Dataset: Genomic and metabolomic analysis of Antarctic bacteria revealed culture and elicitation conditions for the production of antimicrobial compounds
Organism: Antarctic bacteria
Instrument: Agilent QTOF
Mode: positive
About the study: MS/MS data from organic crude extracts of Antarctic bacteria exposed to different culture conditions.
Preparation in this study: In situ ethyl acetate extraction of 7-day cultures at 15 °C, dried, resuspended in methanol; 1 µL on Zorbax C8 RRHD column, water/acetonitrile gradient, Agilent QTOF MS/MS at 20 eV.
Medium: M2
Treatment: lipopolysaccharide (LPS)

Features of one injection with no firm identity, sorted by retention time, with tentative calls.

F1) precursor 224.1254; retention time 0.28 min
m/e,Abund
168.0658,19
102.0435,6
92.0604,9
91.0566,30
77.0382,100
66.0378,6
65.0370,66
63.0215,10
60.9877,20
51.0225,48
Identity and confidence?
Ion formula probably C12H18NO3+. A better scan would help confirm this.

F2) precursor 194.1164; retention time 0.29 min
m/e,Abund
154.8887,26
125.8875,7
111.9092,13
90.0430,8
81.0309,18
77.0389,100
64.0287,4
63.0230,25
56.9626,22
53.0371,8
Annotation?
Fragments: 77.0389 C6H5+, 63.0230 C5H3+, 53.0371 C4H5+. Ion formula probably C11H16NO2+.

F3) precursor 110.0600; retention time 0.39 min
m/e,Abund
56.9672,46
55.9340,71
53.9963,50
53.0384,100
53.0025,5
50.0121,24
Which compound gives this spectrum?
Likely formula C6H7NO ([M+H]+, ion C6H8NO+). A better scan would help confirm this.

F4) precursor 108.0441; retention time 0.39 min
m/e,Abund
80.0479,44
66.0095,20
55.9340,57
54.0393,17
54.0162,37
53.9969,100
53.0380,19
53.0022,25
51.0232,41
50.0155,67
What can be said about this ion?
Peaks explained: 80.0479 C5H6N+, 53.9969 C2NO+, 51.0232 C4H3+. Likely formula C6H5NO ([M+H]+, ion C6H6NO+).

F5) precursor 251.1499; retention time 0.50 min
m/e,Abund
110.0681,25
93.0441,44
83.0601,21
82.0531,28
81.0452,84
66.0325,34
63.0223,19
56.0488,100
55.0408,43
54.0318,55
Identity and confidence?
Fragments with one fitting formula: 81.0452 C4H5N2+, 56.0488 C3H6N+.

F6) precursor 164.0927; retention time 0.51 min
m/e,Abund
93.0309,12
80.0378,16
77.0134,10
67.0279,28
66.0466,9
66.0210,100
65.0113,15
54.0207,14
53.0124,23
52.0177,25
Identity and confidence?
Peaks explained: 77.0134 C4HN2+, 67.0279 C3H3N2+, 53.0124 C2HN2+, 52.0177 C3H2N+. [M+H]+ of C7H9N5, probably 6-dimethylaminopurine, CN(C)c1ncnc2nc[nH]c12.
Chance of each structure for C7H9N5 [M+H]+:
- 6-dimethylaminopurine, CN(C)c1ncnc2nc[nH]c12, p=0.86
- none of these, p=0.14

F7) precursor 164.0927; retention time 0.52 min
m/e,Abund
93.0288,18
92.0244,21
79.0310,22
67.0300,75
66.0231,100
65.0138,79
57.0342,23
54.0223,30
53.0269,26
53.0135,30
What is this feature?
Main product ions: 92.0244 C4H2N3+, 67.0300 C3H3N2+, 65.0138 C3HN2+, 53.0135 C2HN2+. Composition C7H10N5+; not identified further.

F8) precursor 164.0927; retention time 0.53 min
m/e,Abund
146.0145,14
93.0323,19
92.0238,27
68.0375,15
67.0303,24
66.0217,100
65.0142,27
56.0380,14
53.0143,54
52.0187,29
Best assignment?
Fragments: 92.0238 C4H2N3+, 67.0303 C3H3N2+, 65.0142 C3HN2+, 53.0143 C2HN2+, 52.0187 C3H2N+. [M+H]+ of C7H9N5, probably 6-dimethylaminopurine, CN(C)c1ncnc2nc[nH]c12.
Chance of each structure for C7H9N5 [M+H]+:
- 6-dimethylaminopurine, CN(C)c1ncnc2nc[nH]c12, p=0.86
- none of these, p=0.14

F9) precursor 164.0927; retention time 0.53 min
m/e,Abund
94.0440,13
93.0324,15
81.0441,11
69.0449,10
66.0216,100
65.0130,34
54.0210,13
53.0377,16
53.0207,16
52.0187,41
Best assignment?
Assigned ions: 81.0441 C4H5N2+, 69.0449 C3H5N2+, 65.0130 C3HN2+, 53.0377 C4H5+, 52.0187 C3H2N+. [M+H]+ of C7H9N5, probably 6-dimethylaminopurine, CN(C)c1ncnc2nc[nH]c12. Likely class: Imidazopyrimidines.
Chance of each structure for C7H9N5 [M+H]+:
- 6-dimethylaminopurine, CN(C)c1ncnc2nc[nH]c12, p=0.78
- N,N-dimethylpurin-4-amine, CN(C)C12N=CN=CC1=NC=N2, p=0.05
- none of these, p=0.17

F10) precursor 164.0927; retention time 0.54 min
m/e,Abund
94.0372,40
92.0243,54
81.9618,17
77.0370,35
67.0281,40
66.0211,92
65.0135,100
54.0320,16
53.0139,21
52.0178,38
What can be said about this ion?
Assigned ions: 92.0243 C4H2N3+, 65.0135 C3HN2+. [M+H]+ of C7H9N5, probably 6-dimethylaminopurine, CN(C)c1ncnc2nc[nH]c12.
Chance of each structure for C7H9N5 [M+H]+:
- 6-dimethylaminopurine, CN(C)c1ncnc2nc[nH]c12, p=0.84
- none of these, p=0.16

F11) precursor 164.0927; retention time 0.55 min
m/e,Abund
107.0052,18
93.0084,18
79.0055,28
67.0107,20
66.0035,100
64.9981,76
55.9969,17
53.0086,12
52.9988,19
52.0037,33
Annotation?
Composition C7H10N5+; not identified further. A better scan would help confirm this. Much of the strong signal is not assigned to this ion.

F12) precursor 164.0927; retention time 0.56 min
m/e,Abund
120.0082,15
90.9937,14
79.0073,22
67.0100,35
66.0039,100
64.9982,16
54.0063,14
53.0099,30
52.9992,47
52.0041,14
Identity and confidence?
Composition C7H10N5+; not identified further. A better scan would help confirm this. Much of the strong signal is not assigned to this ion.

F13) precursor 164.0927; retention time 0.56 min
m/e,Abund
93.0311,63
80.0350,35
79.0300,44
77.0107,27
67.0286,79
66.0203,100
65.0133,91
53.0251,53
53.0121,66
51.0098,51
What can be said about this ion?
Assigned ions: 67.0286 C3H3N2+, 65.0133 C3HN2+. [M+H]+ of C7H9N5, probably 6-dimethylaminopurine, CN(C)c1ncnc2nc[nH]c12.
Chance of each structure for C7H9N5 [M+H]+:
- 6-dimethylaminopurine, CN(C)c1ncnc2nc[nH]c12, p=0.86
- none of these, p=0.14

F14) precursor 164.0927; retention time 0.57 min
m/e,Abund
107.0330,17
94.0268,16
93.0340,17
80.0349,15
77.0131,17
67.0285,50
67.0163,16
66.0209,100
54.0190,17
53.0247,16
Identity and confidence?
Main product ions: 77.0131 C4HN2+, 67.0285 C3H3N2+. [M+H]+ of C7H9N5; best candidate, uncertain: 6-dimethylaminopurine, CN(C)c1ncnc2nc[nH]c12.
Chance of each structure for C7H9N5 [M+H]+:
- 6-dimethylaminopurine, CN(C)c1ncnc2nc[nH]c12, p=0.68
- N,N-dimethylpurin-4-amine, CN(C)C12N=CN=CC1=NC=N2, p=0.04
- none of these, p=0.28

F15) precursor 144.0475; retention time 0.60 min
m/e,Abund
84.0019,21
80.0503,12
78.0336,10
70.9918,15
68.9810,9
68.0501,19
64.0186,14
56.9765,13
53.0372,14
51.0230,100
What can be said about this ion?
Fragments: 80.0503 C5H6N+, 78.0336 C5H4N+, 68.0501 C4H6N+, 64.0186 C4H2N+, 53.0372 C4H5+, 51.0230 C4H3+. Ion formula probably C6H10NOS+.
Chance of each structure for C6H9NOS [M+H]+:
- 1-isothiocyanato-2-methoxycyclobutane, COC1CCC1N=C=S, p=0.08
- (4-methylsulfanylfuran-2-yl)methanamine, CSc1coc(CN)c1, p=0.05
- Raphanusamide, COC=C1CCNC1=S, p=0.05
- none of these, p=0.82

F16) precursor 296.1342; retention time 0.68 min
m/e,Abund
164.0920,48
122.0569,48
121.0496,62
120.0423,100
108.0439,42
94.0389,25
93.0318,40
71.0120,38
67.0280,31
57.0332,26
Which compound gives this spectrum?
Neutral losses: C5H8O4 to 164.0920. [M+H]+ of C12H17N5O4, probably N6,N6-Dimethyladenosine, CN(C)c1ncnc2c1ncn2C1OC(CO)C(O)C1O.
Chance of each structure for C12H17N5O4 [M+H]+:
- N6,N6-Dimethyladenosine, CN(C)c1ncnc2c1ncn2C1OC(CO)C(O)C1O, p=0.74
- none of these, p=0.26

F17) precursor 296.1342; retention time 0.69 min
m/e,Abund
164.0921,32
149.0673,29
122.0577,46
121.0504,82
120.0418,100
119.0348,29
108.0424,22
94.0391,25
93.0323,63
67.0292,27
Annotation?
Neutral losses: C5H8O4 to 164.0921. Main product ions: 94.0391 C4H4N3+, 93.0323 C6H5O+, 67.0292 C3H3N2+. [M+H]+ of C12H17N5O4, probably N6,N6-Dimethyladenosine, CN(C)c1ncnc2c1ncn2C1OC(CO)C(O)C1O.
Chance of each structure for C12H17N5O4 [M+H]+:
- N6,N6-Dimethyladenosine, CN(C)c1ncnc2c1ncn2C1OC(CO)C(O)C1O, p=0.75
- none of these, p=0.25

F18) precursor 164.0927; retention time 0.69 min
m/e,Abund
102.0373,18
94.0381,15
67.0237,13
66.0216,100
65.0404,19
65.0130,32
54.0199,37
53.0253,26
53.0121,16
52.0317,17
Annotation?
[M+H]+ of C7H9N5; best candidate, uncertain: 6-dimethylaminopurine, CN(C)c1ncnc2nc[nH]c12.
Chance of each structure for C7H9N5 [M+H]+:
- 6-dimethylaminopurine, CN(C)c1ncnc2nc[nH]c12, p=0.66
- none of these, p=0.34

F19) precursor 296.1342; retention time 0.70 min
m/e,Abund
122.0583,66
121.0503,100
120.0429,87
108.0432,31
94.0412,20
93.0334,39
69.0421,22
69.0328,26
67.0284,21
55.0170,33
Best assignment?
Fragment formulas: 108.0432 C6H6NO+, 93.0334 C6H5O+, 69.0328 C4H5O+, 67.0284 C3H3N2+, 55.0170 C3H3O+. [M+H]+ of C12H17N5O4, probably N6,N6-Dimethyladenosine, CN(C)c1ncnc2c1ncn2C1OC(CO)C(O)C1O.
Chance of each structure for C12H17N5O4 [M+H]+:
- N6,N6-Dimethyladenosine, CN(C)c1ncnc2c1ncn2C1OC(CO)C(O)C1O, p=0.74
- none of these, p=0.26

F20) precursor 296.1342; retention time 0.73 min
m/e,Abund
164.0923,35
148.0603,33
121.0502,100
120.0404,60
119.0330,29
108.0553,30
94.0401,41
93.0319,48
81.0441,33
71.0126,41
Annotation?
Neutral losses: C5H8O4 to 164.0923. Fragment formulas: 94.0401 C4H4N3+, 71.0126 C3H3O2+. [M+H]+ of C12H17N5O4; probably N6,N6-Dimethyladenosine, CN(C)c1ncnc2c1ncn2C1OC(CO)C(O)C1O or a near isomer.
Chance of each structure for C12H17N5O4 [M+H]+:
- N6,N6-Dimethyladenosine, CN(C)c1ncnc2c1ncn2C1OC(CO)C(O)C1O, p=0.22
- CN(C)c1ncnc2ncn(C3OC(CO)C(O)C3O)c12, p=0.05
- none of these, p=0.73

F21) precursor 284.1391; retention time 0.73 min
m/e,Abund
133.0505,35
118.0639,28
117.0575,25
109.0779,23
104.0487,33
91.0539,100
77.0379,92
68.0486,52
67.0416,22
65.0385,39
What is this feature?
Main product ions: 91.0539 C7H7+, 77.0379 C6H5+, 68.0486 C4H6N+, 65.0385 C5H5+. Likely formula C16H17N3O2 ([M+H]+, ion C16H18N3O2+).

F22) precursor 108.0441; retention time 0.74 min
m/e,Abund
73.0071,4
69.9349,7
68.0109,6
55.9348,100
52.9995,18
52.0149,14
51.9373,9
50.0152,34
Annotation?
Ion formula probably C6H6NO+. Much of the strong signal is not assigned to this ion.

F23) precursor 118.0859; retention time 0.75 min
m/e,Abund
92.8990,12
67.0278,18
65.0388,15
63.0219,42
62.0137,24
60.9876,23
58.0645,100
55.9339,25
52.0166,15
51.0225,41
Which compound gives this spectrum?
Neutral losses: C2H4O2 to 58.0645. Composition C5H12NO2+; not identified further. Likely class: Carboxylic acids and derivatives. A better scan would help confirm this.

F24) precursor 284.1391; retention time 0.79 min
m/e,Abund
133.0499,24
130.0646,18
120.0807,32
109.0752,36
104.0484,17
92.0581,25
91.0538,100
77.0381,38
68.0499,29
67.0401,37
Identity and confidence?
Assigned ions: 109.0752 C6H9N2+, 91.0538 C7H7+, 77.0381 C6H5+. Likely formula C16H17N3O2 ([M+H]+, ion C16H18N3O2+).

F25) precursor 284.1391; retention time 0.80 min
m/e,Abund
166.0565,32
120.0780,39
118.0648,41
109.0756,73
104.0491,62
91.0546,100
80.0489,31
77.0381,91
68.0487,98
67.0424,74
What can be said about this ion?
Main product ions: 118.0648 C8H8N+, 109.0756 C6H9N2+, 104.0491 C7H6N+, 91.0546 C7H7+, 77.0381 C6H5+, 68.0487 C4H6N+. Likely formula C16H17N3O2 ([M+H]+, ion C16H18N3O2+).

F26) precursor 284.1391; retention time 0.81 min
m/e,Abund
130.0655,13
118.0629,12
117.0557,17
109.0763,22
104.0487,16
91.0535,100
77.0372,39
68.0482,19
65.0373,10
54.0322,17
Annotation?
Peaks explained: 91.0535 C7H7+, 77.0372 C6H5+. Likely formula C16H17N3O2 ([M+H]+, ion C16H18N3O2+).

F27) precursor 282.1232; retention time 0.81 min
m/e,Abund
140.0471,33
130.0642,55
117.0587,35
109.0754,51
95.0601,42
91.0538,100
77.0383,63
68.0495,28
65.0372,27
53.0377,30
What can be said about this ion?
Assigned ions: 91.0538 C7H7+, 77.0383 C6H5+. Likely formula C16H15N3O2 ([M+H]+, ion C16H16N3O2+).

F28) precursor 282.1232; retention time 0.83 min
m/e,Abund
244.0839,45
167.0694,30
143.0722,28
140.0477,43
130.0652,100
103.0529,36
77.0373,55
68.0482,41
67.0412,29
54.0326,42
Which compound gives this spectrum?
Ion formula probably C16H16N3O2+. A better scan would help confirm this.

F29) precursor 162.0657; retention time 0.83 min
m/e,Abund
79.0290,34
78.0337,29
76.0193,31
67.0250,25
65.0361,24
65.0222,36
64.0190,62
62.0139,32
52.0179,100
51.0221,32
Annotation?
Likely formula C8H7N3O ([M+H]+, ion C8H8N3O+). A better scan would help confirm this.

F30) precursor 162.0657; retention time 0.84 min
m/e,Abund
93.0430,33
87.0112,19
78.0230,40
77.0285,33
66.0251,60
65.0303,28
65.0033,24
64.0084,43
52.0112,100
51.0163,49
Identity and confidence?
Ion formula probably C8H8N3O+. A better scan would help confirm this. Much of the strong signal is not assigned to this ion.

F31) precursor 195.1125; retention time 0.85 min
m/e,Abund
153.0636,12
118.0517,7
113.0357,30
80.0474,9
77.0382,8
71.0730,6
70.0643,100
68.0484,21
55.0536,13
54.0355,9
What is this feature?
Assigned ions: 113.0357 C4H5N2O2+, 70.0643 C4H8N+, 68.0484 C4H6N+. Likely formula C10H14N2O2 ([M+H]+, ion C10H15N2O2+).
Chance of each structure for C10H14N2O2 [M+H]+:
- O=C1C2CCCN2C(=O)C2CCCN12, p=0.46
- none of these, p=0.54

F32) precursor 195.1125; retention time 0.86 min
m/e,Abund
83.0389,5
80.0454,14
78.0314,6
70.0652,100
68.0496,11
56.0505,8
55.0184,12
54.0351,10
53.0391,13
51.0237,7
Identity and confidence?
[M+H]+ of C10H14N2O2; a weak lead is O=C1C2CCCN2C(=O)C2CCCN12 or something close to it.
Chance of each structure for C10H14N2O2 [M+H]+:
- O=C1C2CCCN2C(=O)C2CCCN12, p=0.60
- C=CCC1NC(=O)C2CCCN2C1=O, p=0.04
- none of these, p=0.36

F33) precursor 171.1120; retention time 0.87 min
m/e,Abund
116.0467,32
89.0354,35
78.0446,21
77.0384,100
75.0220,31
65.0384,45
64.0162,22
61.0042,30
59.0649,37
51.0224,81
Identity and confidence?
Fragments: 89.0354 C2H5N2O2+, 77.0384 C6H5+, 65.0384 C5H5+, 51.0224 C4H3+. Likely formula C8H14N2O2 ([M+H]+, ion C8H15N2O2+).

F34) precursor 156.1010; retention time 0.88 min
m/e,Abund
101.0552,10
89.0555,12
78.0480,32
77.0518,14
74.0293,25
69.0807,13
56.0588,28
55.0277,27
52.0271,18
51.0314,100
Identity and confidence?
Ion formula probably C8H14NO2+. A better scan would help confirm this. Much of the strong signal is not assigned to this ion.
